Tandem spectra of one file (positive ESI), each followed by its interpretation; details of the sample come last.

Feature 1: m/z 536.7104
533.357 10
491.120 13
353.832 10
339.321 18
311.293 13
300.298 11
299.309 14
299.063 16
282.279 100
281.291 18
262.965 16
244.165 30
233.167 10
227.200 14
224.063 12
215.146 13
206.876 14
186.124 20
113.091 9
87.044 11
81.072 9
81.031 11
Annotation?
Small ions: 87.044 C4H7O2+. tR 528 s.

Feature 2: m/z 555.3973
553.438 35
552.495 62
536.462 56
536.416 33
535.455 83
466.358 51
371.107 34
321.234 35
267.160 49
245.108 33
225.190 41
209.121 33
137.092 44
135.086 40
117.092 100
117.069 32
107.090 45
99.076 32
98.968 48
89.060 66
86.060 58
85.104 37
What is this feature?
Small ions: 117.069 C9H9+, 89.060 C4H9O2+, 86.060 C4H8NO+. Often a marker: 89.060 (polyethylene glycol unit); isomers are possible. tR 512 s.

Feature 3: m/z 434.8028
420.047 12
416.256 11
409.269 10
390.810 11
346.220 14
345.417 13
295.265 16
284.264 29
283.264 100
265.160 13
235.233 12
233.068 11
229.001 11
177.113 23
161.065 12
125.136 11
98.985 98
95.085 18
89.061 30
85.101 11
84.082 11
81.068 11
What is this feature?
Small ions: 95.085 C7H11+, 85.101 C6H13+. tR 445 s.

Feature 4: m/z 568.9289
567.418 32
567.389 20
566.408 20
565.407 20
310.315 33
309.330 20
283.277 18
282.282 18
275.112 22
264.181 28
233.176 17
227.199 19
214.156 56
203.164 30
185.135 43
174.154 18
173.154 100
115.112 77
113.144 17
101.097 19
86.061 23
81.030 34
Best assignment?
Small ions: 173.154 C10H21O2+, 115.112 C7H15O+, 101.097 C6H13O+, 86.061 C4H8NO+. tR 514 s.

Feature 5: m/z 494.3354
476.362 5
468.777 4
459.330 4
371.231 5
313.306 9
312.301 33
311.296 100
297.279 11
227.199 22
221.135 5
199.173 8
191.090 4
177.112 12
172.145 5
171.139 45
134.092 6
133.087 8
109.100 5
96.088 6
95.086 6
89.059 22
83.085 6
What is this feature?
Small ions: 109.100 C8H13+, 95.086 C7H11+, 89.059 C4H9O2+, 83.085 C6H11+. Often a marker: 89.059 (polyethylene glycol unit); isomers are possible. tR 473 s.

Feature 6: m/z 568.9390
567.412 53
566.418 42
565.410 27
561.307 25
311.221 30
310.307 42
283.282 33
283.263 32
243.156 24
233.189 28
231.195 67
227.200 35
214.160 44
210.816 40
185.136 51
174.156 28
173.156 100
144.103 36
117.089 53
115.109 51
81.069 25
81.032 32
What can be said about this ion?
Small ions: 81.069 C6H9+. tR 513 s.

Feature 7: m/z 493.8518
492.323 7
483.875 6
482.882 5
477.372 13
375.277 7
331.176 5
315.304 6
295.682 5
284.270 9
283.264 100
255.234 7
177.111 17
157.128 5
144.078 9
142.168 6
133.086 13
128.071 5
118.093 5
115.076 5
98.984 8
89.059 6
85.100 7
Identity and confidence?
Small ions: 89.059 C4H9O2+, 85.100 C6H13+. tR 461 s.

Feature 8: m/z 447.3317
445.329 3
284.268 15
283.263 100 C18H35O2+
255.230 15
209.095 3
164.103 3
133.089 4
What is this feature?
Ion formula probably C24H47O7+. This scan alone may not settle the call. Confidence 0.80. tR 449 s.
Chance of each structure for C24H46O7 [M+H]+: 2-[2-[2-(2-hexadecanoyloxyethoxy)ethoxy]ethoxy]acetic acid, CCCCCCCCCCCCCCCC(=O)OCCOCCOCCOCC(=O)O, p=0.15; CCCCCCC(O)CCCCCCCCCCC(=O)OC(CO)C1OCC(O)C1O, p=0.03; CCCCCCCCCCCCCCCC(=O)OCCOCC(O)C1OCC(O)C1O, p=0.03; none of these, p=0.79

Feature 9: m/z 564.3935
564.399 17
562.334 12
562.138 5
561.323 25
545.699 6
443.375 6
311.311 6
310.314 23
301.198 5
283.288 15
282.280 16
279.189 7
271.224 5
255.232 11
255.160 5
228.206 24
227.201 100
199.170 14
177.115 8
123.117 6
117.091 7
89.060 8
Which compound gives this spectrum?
Small ions: 123.117 C9H15+, 117.091 C6H13O2+, 89.060 C4H9O2+. tR 520 s.

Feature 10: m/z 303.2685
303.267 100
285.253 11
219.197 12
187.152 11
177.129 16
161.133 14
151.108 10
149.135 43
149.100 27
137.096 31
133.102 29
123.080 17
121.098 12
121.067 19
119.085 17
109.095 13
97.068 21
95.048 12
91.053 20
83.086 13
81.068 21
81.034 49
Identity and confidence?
Ion formula C21H35O+; adduct and structure open. tR 438 s.

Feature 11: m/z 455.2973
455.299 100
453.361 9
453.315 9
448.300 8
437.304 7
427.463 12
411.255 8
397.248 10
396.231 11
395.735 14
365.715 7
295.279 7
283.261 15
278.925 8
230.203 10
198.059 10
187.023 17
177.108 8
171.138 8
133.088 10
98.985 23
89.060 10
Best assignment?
Small ions: 171.138 C10H19O2+, 89.060 C4H9O2+. Often a marker: 89.060 (polyethylene glycol unit); isomers are possible. tR 448 s.

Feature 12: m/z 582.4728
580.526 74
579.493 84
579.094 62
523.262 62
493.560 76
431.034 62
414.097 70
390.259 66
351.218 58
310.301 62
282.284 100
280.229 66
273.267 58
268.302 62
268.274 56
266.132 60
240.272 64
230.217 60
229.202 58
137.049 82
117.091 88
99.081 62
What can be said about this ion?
Ion formula probably C34H64NO6+. tR 556 s.

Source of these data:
Source: Homo sapiens
Mass spectrometer: maXis
Study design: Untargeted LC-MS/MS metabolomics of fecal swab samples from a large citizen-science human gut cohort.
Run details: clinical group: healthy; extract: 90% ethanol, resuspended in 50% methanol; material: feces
Project: AmericanGut3K dataset
